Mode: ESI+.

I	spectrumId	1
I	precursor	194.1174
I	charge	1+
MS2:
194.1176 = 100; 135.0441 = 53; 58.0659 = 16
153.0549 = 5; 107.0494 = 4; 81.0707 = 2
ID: [M]+ of C11H16NO2; best candidate, uncertain: (4-carboxyphenyl)methyl-trimethylazanium, C[N+](C)(C)Cc1ccc(C(=O)O)cc1. Confidence 0.57. tR 4.2 min.
Ranked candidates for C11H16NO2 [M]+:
(4-carboxyphenyl)methyl-trimethylazanium, C[N+](C)(C)Cc1ccc(C(=O)O)cc1 57%
(3-carboxyphenyl)methyl-trimethylazanium, C[N+](C)(C)Cc1cccc(C(=O)O)c1 6%
other 37%
Peak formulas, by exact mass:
194.1176: precursor
135.0441: C8H7O2+ (C3H9N lost)
107.0494: C7H7O+ (C4H9NO lost)
81.0707: C6H9+
58.0659: C3H8N+

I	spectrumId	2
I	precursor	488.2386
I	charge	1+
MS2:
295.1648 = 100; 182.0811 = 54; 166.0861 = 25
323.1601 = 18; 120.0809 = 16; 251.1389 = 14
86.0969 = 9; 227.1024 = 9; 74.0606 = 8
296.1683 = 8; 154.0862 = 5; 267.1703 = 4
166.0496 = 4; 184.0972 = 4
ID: Low-mass fragments fit 154.0862 C8H12NO2+, 120.0809 C8H10N+, 86.0969 C5H12N+, 74.0606 C3H8NO+. Tentative formulas, best first: C25H34N3O7+ 0.38. tR 4.2 min.

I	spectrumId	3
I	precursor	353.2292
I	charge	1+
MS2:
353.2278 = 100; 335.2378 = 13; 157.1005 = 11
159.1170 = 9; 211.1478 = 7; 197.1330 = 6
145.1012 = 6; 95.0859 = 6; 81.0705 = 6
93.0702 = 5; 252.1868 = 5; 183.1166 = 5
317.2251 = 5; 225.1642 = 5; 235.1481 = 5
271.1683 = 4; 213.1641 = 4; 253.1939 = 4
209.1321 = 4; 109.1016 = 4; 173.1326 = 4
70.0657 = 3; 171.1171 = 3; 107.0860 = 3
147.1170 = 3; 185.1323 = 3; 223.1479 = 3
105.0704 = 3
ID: Low-mass fragments fit 173.1326 C13H17+, 171.1171 C13H15+, 159.1170 C12H15+, 147.1170 C11H15+, 145.1012 C11H13+, 109.1016 C8H13+, 107.0860 C8H11+, 105.0704 C8H9+, 95.0859 C7H11+, 93.0702 C7H9+, 81.0705 C6H9+, 70.0657 C4H8N+. tR 4.2 min.

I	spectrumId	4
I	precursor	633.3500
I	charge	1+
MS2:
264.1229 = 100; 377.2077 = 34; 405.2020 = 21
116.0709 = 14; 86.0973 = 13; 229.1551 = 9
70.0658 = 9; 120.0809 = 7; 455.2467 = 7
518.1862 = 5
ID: Low-mass fragments fit 120.0809 C8H10N+, 116.0709 C5H10NO2+, 70.0658 C4H8N+. Tentative formulas, best first: C35H50N2NaO7+ 0.09. tR 4.2 min.

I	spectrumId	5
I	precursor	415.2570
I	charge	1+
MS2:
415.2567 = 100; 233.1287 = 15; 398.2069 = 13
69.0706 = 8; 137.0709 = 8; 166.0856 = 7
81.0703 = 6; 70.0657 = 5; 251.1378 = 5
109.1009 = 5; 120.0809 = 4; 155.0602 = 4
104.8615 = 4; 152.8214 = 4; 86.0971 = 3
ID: Likely formula C22H36N2O4 ([M+Na]+, ion C22H36N2NaO4+). This ion alone may not settle the call. Confidence 0.74. tR 4.2 min.
Peak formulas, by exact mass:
415.2567: precursor
251.1378: C11H20N2NaO3+
233.1287: C13H17N2O2+
155.0602: C10H7N2+
137.0709: C7H9N2O+
120.0809: C8H10N+
109.1009: C8H13+
86.0971: C5H12N+
81.0703: C6H9+
70.0657: C4H8N+
69.0706: C5H9+

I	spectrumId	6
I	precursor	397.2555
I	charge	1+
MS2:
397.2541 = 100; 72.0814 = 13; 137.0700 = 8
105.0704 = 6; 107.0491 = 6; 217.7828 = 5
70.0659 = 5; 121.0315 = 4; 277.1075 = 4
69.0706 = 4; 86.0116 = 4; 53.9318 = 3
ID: Low-mass fragments fit 107.0491 C7H7O+, 105.0704 C8H9+, 72.0814 C4H10N+, 69.0706 C5H9+. tR 4.2 min.

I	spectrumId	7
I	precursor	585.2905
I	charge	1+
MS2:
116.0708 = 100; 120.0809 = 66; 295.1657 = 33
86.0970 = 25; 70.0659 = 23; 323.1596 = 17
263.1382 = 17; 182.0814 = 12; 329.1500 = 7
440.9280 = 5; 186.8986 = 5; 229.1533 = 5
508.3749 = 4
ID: Likely formula C30H40N4O8 ([M+H]+, ion C30H41N4O8+). Likely class: Carboxylic acids and derivatives. Confidence 0.87. tR 4.2 min.
Peak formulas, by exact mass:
329.1500: C18H21N2O4+
323.1596: C16H23N2O5+
295.1657: C15H23N2O4+
182.0814: C9H12NO3+
120.0809: C8H10N+
116.0708: C5H10NO2+
86.0970: C5H12N+
70.0659: C4H8N+

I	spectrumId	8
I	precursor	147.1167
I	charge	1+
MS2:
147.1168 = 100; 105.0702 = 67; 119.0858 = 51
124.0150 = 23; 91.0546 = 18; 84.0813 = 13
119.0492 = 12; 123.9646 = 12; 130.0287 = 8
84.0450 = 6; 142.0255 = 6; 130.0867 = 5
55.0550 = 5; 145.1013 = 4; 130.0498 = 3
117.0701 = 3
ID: Mass differences fit C2H4 to 119.0858, C3H6 to 105.0702, C4H8 to 91.0546. Low-mass fragments fit 145.1013 C11H13+, 119.0858 C9H11+, 105.0702 C8H9+, 91.0546 C7H7+. tR 4.2 min.

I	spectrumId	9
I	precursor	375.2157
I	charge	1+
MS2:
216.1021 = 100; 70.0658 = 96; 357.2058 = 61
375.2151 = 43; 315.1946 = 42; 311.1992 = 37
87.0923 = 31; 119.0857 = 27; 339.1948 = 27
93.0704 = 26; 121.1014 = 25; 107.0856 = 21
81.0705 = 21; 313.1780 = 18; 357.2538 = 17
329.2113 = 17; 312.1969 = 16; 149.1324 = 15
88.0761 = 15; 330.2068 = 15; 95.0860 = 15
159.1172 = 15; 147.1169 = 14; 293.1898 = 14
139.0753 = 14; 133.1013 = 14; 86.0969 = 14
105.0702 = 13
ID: Mass differences fit H2O to 357.2058, 2 H2O to 339.1948, CH2O2 to 329.2113, C2H4O2 to 315.1946. Low-mass fragments fit 159.1172 C12H15+, 149.1324 C11H17+, 147.1169 C11H15+, 133.1013 C10H13+, 121.1014 C9H13+, 119.0857 C9H11+, 107.0856 C8H11+, 105.0702 C8H9+, 95.0860 C7H11+, 93.0704 C7H9+, 88.0761 C4H10NO+, 87.0923 C4H11N2+, 86.0969 C5H12N+, 81.0705 C6H9+, 70.0658 C4H8N+. tR 4.2 min.

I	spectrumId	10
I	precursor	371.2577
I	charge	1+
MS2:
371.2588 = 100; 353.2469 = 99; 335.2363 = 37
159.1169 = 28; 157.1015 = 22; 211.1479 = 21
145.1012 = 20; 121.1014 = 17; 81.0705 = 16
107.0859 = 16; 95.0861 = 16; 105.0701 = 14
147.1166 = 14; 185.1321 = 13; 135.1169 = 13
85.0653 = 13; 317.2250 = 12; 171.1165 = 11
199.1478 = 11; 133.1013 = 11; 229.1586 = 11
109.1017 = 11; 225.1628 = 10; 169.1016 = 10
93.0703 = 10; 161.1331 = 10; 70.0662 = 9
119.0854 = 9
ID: Likely formula C24H38O5 ([M+H-2H2O]+, ion C24H35O3+). Confidence 0.77. tR 4.3 min.
Ranked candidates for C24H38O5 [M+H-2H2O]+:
CC(CCC(=O)O)C1CCC2C3C(=CC(O)C12C)C1(C)CCC(O)CC1CC3O 12%
CC(CCC(=O)O)C1CCC2C3C(=O)C(O)C4CC(O)CCC4(C)C3CCC12C 10%
CC(CCC(=O)O)C1CCC2C3C(O)C=C4CC(O)CCC4(C)C3C(O)CC12C 3%
other 75%
Peak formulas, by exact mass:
371.2588: precursor
353.2469: C24H33O2+ (H2O lost)
229.1586: C16H21O+
211.1479: C16H19+
199.1478: C15H19+
185.1321: C14H17+
171.1165: C13H15+
169.1016: C13H13+
161.1331: C12H17+
159.1169: C12H15+
157.1015: C12H13+
147.1166: C11H15+
145.1012: C11H13+
135.1169: C10H15+
133.1013: C10H13+
121.1014: C9H13+
119.0854: C9H11+
109.1017: C8H13+
107.0859: C8H11+
105.0701: C8H9+
95.0861: C7H11+
93.0703: C7H9+
85.0653: C5H9O+
81.0705: C6H9+

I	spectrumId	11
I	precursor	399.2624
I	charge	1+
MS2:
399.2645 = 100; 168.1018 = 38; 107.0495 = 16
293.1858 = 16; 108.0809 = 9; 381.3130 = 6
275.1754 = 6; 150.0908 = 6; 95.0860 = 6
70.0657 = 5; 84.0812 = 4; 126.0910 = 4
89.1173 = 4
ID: Ion formula probably C22H36N2NaO3+. This ion alone may not settle the call. Confidence 0.71. tR 4.3 min.
Peak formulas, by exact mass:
399.2645: precursor
293.1858: C16H25N2O3+
275.1754: C16H23N2O2+
168.1018: C9H14NO2+
150.0908: C9H12NO+
126.0910: C7H12NO+
108.0809: C7H10N+
107.0495: C7H7O+
95.0860: C7H11+
84.0812: C5H10N+
70.0657: C4H8N+

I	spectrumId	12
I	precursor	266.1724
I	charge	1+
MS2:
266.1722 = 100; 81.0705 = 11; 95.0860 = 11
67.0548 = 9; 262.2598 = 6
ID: Likely formula C13H25NO3 ([M+Na]+, ion C13H25NNaO3+). This ion alone may not settle the call. Confidence 0.87. tR 4.3 min.
Peak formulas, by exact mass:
266.1722: precursor
95.0860: C7H11+
81.0705: C6H9+
67.0548: C5H7+

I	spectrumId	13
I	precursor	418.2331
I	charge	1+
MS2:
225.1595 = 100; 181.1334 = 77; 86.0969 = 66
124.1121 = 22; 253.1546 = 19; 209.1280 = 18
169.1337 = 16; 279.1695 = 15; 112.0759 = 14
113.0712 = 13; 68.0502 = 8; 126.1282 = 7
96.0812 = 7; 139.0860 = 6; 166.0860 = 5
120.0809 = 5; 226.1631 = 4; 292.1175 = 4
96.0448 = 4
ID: Low-mass fragments fit 169.1337 C9H17N2O+, 126.1282 C8H16N+, 124.1121 C8H14N+, 113.0712 C5H9N2O+, 112.0759 C6H10NO+, 96.0812 C6H10N+, 86.0969 C5H12N+, 68.0502 C4H6N+. tR 4.3 min.

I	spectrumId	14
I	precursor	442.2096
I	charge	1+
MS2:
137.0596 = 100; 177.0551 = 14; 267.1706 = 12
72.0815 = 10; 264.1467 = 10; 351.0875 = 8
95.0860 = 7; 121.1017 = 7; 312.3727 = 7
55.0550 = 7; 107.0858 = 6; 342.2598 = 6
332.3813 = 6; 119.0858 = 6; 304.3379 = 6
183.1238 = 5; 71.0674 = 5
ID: Low-mass fragments fit 121.1017 C9H13+, 119.0858 C9H11+, 107.0858 C8H11+, 95.0860 C7H11+, 72.0815 C4H10N+, 55.0550 C4H7+. Tentative formulas, best first: C25H29N3NaO3+ 0.17. tR 4.4 min.

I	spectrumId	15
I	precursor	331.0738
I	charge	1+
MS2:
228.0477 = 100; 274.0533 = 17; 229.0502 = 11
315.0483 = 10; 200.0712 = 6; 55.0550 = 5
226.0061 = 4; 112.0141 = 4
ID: Ion formula probably C16H15N2O4S+. Confidence 0.70. tR 4.4 min.
Ranked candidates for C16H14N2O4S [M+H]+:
CC(C(=O)NCC(=O)O)c1ccc2oc(-c3cccs3)nc2c1 (in silico) 12%
other 88%
Peak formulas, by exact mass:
274.0533: C14H12NO3S+ (C2H3NO lost)
228.0477: C13H10NOS+
200.0712: C12H10NO2+
55.0550: C4H7+

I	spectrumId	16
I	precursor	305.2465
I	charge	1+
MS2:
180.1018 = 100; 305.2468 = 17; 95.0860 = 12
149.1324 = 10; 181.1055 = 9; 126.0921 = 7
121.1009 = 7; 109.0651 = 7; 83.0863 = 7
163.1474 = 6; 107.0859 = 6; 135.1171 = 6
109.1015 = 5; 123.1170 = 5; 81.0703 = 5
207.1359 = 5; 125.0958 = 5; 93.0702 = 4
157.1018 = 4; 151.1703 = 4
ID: Composition C20H33O2+; not identified further. Much of the strong signal is not assigned to this ion. tR 4.4 min.

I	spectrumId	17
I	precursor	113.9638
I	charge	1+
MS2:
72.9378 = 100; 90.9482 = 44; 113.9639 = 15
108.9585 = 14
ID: Reads as iron adduct ion (FeC2H4NO+). Confidence 0.97. tR 4.4 min.

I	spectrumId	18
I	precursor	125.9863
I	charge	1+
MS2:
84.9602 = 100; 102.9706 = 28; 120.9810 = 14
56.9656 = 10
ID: Reads as calcium adduct ion (CaC3H4NO2+). Confidence 0.65. tR 4.5 min.

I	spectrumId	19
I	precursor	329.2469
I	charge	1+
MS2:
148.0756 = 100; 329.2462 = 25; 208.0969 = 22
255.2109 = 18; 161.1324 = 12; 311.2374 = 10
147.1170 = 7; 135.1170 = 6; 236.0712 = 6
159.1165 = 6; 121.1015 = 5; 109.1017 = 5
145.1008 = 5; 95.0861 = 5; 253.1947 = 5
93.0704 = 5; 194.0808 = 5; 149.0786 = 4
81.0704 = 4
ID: Composition C22H33O2+; not identified further. Much of the strong signal is not assigned to this ion. tR 4.5 min.

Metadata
Sample origin: Rattus norvegicus
Mass spectrometer: Q Exactive
Strain: Sprague Dawley
Material: feces
Latitude and longitude as deposited: 42.06 N, 87.67 W
Treatment: prebiotic diet (GOS and polydextrose)
Time: time point 1
Method: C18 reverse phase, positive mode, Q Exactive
Extract: methanol-water methanol-water (1:1)
Project: ONR Primary - Stool and Plasma
Tags: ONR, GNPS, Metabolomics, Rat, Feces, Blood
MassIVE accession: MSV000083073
